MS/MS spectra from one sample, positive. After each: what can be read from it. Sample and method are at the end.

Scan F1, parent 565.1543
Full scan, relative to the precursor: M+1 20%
'271.061': 90 [C15H11O5+]
'272.053': 100 [C11H12O8+•]
'273.169': 41
'404.264': 7
'433.208': 26
'434.162': 58
'435.206': 34
Tentatively Apiin, O=c1cc(-c2ccc(O)cc2)oc2cc(OC3OC(CO)C(O)C(O)C3OC3OCC(O)(CO)C3O)cc(O)c12 or a related isomer (C26H28O14, [M+H]+). It comes off at 45.5 min. Energy setting: 35.
Possible structures (probability): Apiin, O=c1cc(-c2ccc(O)cc2)oc2cc(OC3OC(CO)C(O)C(O)C3OC3OCC(O)(CO)C3O)cc(O)c12 as [M+H]+: 0.53; Pelargonidin 3-lathyroside, OCC1OC(Oc2cc3c(O)cc(O)cc3[o+]c2-c2ccc(O)cc2)C(OC2OCC(O)C(O)C2O)C(O)C1O as [M]+: 0.06; none of these: 0.41

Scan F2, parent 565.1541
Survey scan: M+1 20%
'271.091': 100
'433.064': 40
Ion formula C26H29O14+; adduct and structure open. This scan alone may not settle the call. Much of the strong signal is not assigned to this ion. It comes off at 45.5 min. Energy setting: 35.

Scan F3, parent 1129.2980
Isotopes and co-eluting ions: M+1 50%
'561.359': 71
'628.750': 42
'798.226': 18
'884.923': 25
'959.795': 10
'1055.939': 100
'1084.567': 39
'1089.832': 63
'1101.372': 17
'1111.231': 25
Ion formula probably C52H57O28+. This ion alone may not settle the call. Much of the strong signal is not assigned to this ion. It comes off at 45.5 min. Energy setting: 35.

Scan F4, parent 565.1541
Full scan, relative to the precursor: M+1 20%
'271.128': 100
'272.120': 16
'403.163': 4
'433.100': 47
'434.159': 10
Ion formula C26H29O14+; adduct and structure open. This scan alone may not settle the call. Much of the strong signal is not assigned to this ion. It comes off at 45.5 min. Energy setting: 35.

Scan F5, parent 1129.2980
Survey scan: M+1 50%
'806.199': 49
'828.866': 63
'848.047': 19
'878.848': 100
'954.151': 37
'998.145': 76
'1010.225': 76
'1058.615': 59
Ion formula probably C52H57O28+. This ion alone may not settle the call. It comes off at 45.5 min. Energy setting: 35.

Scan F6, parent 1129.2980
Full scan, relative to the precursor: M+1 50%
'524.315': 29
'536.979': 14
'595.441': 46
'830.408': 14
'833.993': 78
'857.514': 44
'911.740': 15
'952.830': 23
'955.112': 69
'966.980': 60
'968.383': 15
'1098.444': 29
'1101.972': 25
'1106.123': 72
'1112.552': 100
Ion formula probably C52H57O28+. This ion alone may not settle the call. Much of the strong signal is not assigned to this ion. It comes off at 45.5 min. Energy setting: 35.

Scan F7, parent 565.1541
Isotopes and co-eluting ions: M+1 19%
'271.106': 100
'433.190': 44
Ion formula C26H29O14+; adduct and structure open. This scan alone may not settle the call. Much of the strong signal is not assigned to this ion. It comes off at 45.6 min. Energy setting: 35.

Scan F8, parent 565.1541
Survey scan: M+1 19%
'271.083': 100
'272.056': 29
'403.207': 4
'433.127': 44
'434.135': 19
Ion formula probably C26H29O14+. This scan alone may not settle the call. It comes off at 45.6 min. Energy setting: 35.

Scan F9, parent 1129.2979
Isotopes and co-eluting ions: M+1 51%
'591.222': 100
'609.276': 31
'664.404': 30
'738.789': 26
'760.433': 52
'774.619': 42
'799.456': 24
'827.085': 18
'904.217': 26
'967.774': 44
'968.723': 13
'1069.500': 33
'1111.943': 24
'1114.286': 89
Ion formula probably C52H57O28+. This ion alone may not settle the call. Much of the strong signal is not assigned to this ion. It comes off at 45.6 min. Energy setting: 35.

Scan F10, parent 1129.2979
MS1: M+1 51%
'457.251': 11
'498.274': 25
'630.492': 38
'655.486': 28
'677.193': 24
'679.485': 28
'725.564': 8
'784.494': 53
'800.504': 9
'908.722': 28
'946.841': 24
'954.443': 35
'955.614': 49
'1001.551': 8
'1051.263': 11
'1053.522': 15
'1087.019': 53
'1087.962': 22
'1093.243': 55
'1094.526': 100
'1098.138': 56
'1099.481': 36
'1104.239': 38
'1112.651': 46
Ion formula probably C52H57O28+. This ion alone may not settle the call. Much of the strong signal is not assigned to this ion. It comes off at 45.6 min. Energy setting: 35.

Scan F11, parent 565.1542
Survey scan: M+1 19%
'271.082': 100 [C12H15O7+]
'433.117': 40
Ion formula probably C26H29O14+. This scan alone may not settle the call. It comes off at 45.6 min. Energy setting: 35.
Possible structures for C26H28O14 [M+H]+ (probability): Apiin, O=c1cc(-c2ccc(O)cc2)oc2cc(OC3OC(CO)C(O)C(O)C3OC3OCC(O)(CO)C3O)cc(O)c12: 0.21; none of these: 0.79

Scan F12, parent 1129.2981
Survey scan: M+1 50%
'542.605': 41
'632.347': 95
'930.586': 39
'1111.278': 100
Ion formula probably C52H57O28+. This ion alone may not settle the call. It comes off at 45.6 min. Energy setting: 35.

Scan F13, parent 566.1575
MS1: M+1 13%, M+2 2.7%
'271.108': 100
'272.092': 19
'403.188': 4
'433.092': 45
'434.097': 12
Ion formula probably C26H29O14+. What was isolated is the M+1 isotope of that ion. It comes off at 45.6 min. Energy setting: 35.

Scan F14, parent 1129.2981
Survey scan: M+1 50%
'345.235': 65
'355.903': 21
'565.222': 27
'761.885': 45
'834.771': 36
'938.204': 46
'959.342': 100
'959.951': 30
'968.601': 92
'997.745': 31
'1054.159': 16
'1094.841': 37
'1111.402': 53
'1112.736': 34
Ion formula probably C52H57O28+. This ion alone may not settle the call. Much of the strong signal is not assigned to this ion. It comes off at 45.6 min. Energy setting: 35.

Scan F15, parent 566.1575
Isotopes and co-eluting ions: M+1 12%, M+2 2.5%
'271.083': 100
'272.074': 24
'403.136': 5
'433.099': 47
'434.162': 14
Ion formula probably C26H29O14+. What was isolated is the M+1 isotope of that ion. It comes off at 45.6 min. Energy setting: 35.

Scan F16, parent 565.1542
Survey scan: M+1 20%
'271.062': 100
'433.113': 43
Ion formula probably C26H29O14+. It comes off at 45.6 min. Energy setting: 35.

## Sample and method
Listed for the study as a whole: Petroselinum crispum, blank sample
MS platform: LTQ-FT (Thermo Fisher Scientific)
Sample metadata: treatment: cultivation shelf grown; organism: Petroselinum crispum; tissue: shoot
Title: LC-MS analysis of parsley
Repository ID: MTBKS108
